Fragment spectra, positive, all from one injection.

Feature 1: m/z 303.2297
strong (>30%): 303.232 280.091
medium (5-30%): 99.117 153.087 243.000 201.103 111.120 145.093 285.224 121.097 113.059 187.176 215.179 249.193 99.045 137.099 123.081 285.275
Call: Ion formula C18H32NaO2+; adduct and structure open. This ion alone may not settle the call. Elutes at 7.6 min.

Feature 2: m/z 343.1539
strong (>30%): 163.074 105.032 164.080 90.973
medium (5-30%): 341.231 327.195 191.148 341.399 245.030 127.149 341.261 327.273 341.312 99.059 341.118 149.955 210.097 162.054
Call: Ion formula probably C20H23O5+. Much of the strong signal is not assigned to this ion. Elutes at 9.8 min.

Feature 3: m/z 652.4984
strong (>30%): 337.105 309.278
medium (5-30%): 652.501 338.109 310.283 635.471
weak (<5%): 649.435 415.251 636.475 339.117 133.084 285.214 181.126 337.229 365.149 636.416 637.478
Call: Ion formula C34H70NO10+; adduct and structure open. Elutes at 7.8 min.

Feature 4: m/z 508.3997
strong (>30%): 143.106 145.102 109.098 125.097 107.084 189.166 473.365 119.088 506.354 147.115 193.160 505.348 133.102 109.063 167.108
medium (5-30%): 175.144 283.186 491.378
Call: [M+NH4]+ of C30H50O5; a weak lead is Cycloastragenol, CC(C)(O)C1CCC(C)(C2C(O)CC3(C)C4CC(O)C5C(C)(C)C(O)CCC56CC46CCC23C)O1 or something close to it. Much of the strong signal is not assigned to this ion. Elutes at 7.4 min.

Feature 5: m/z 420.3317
strong (>30%): 171.138 [C10H19O2+]
medium (5-30%): 172.143 180.992 367.183 95.089 293.110 420.330 [C22H46NO6+ (precursor)]
weak (<5%): 403.311 349.180 195.118 233.221 418.383 377.340 163.154 401.347 256.160
Call: [M+NH4]+ of C22H42O6; a weak lead is Triethylene glycol bis(2-ethylhexanoate), CCCCC(CC)C(=O)OCCOCCOCCOC(=O)C(CC)CCCC or something close to it. Elutes at 7.5 min.
Ranked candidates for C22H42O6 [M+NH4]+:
  0.11 Triethylene glycol bis(2-ethylhexanoate), CCCCC(CC)C(=O)OCCOCCOCCOC(=O)C(CC)CCCC
  0.89 something else

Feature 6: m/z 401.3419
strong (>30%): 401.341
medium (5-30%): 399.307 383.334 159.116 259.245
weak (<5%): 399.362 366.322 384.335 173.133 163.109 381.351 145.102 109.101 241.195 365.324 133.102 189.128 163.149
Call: Ion formula probably C27H45O2+. A better scan would help confirm this. Elutes at 8.3 min.

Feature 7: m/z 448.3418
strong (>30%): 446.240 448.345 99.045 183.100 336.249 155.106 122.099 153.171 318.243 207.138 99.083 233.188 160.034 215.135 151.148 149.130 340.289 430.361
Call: Ion formula probably C27H46NO4+. A better scan would help confirm this. Much of the strong signal is not assigned to this ion. Elutes at 8.0 min.

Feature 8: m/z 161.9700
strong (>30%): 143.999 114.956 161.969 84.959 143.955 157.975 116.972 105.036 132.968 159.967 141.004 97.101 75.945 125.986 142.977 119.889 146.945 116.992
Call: No confident match or formula. Elutes at 10.0 min.

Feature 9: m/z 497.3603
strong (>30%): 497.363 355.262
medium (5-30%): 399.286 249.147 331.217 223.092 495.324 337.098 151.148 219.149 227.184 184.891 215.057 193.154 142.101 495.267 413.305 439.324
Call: Ion formula probably C30H50NaO4+. This ion alone may not settle the call. Elutes at 8.6 min.

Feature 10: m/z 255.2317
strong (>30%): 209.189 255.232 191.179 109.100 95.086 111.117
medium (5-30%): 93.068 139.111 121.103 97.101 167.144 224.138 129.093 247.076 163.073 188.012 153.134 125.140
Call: Likely the lipid FA 14:1 ethyl ester (C16H30O2, [M+H]+). Elutes at 7.9 min.

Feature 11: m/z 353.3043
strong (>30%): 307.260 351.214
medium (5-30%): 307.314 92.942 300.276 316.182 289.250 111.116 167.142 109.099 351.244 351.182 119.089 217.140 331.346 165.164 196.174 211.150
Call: By mass alone: 165.164 C12H21+. Elutes at 8.1 min.

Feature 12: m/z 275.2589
strong (>30%): 257.248 [C16H33O2+ (H2O lost)] 275.256 [C16H35O3+ (precursor)]
medium (5-30%): 258.251 215.197 103.075 [C5H11O2+ (C11H24O lost)] 159.134 175.135 99.051 131.105 125.132 [C9H17+ (C7H18O3 lost)] 89.059 168.063 101.058 135.119 209.134 219.207 206.078 269.857
Call: Ion formula probably C16H35O3+. Elutes at 7.7 min.

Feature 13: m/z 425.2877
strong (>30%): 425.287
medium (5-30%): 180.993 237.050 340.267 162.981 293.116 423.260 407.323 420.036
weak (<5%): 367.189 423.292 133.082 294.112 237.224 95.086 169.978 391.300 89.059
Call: Ion formula probably C22H42NaO6+. This ion alone may not settle the call. Elutes at 7.5 min.

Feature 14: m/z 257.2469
strong (>30%): 229.215 [C14H29O2+ (C2H4 lost)] 257.247 [C16H33O2+ (precursor)] 247.225
medium (5-30%): 230.220 109.104 125.095 [C8H13O+ (C8H20O lost)] 191.181 97.102 139.109 103.072 240.764 95.085 [C7H11+ (C9H22O2 lost)] 105.032 185.158 212.783 239.139 192.144 85.100 [C6H13+ (C10H20O2 lost)]
Call: [M+H]+ of C16H32O2; a weak lead is Ethyl myristate, CCCCCCCCCCCCCC(=O)OCC or something close to it. Likely class: Fatty Acyls. Elutes at 8.3 min.
Ranked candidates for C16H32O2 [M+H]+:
  0.24 Ethyl myristate, CCCCCCCCCCCCCC(=O)OCC
  0.76 something else

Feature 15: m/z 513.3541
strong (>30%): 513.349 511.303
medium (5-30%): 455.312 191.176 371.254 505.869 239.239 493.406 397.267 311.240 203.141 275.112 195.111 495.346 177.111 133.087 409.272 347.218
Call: By mass alone: 133.087 C6H13O3+. Elutes at 7.7 min.

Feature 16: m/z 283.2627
strong (>30%): 283.263 [C18H35O2+ (precursor)] 237.222 [C16H29O+ (C2H6O lost)] 219.210 [C16H27+ (C2H8O2 lost)]
medium (5-30%): 149.132 [C11H17+ (C7H18O2 lost)] 238.224 121.099 135.115 95.086 [C7H11+ (C11H24O2 lost)] 125.099 111.119 81.069 [C6H9+] 220.216 97.064 [C6H9O+ (C12H26O lost)] 123.115 139.112 [C9H15O+ (C9H20O lost)] 137.130 109.099 141.128 [C9H17O+ (C9H18O lost)]
Call: Tentatively the lipid FA 16:1 ethyl ester (C18H34O2, [M+H]+). Elutes at 8.5 min.

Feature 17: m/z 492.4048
strong (>30%): 127.112 [C8H15O+] 209.153 [C13H21O2+] 227.163 [C13H23O3+] 492.405 [C30H54NO4+ (precursor)] 191.143 [C13H19O+] 109.100 [C8H13+] 125.098 149.061 151.113
medium (5-30%): 123.080 [C8H11O+] 85.066 [C5H9O+] 135.117 [C10H15+] 99.080 [C6H11O+] 149.133 [C11H17+] 173.132 [C13H17+] 107.085 [C8H11+] 123.115 197.134
Call: Ion formula probably C30H54NO4+. A better scan would help confirm this. Elutes at 8.5 min.

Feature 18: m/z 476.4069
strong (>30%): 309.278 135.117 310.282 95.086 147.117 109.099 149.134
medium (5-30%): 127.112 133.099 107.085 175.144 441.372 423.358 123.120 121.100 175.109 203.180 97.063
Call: By mass alone: 147.117 C11H15+, 135.117 C10H15+, 121.100 C9H13+, 107.085 C8H11+, 95.086 C7H11+. Elutes at 7.9 min.

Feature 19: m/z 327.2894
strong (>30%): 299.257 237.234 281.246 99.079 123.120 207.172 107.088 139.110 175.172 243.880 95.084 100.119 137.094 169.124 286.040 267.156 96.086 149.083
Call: Ion formula probably C20H39O3+. Much of the strong signal is not assigned to this ion. Elutes at 7.9 min.

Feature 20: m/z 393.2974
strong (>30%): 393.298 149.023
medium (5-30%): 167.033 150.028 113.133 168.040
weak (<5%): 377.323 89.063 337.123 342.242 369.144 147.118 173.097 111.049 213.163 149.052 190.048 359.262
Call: Ion formula probably C22H42NaO4+. This ion alone may not settle the call. Elutes at 8.5 min.

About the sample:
Organism or sample type: Homo sapiens
MS platform: maXis
Preparation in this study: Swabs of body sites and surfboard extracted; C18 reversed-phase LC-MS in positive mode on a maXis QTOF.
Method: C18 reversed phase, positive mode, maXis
Material: skin swab: Ear
Title: Surferbiome Ireland
Tags: surfer, american gut
Repository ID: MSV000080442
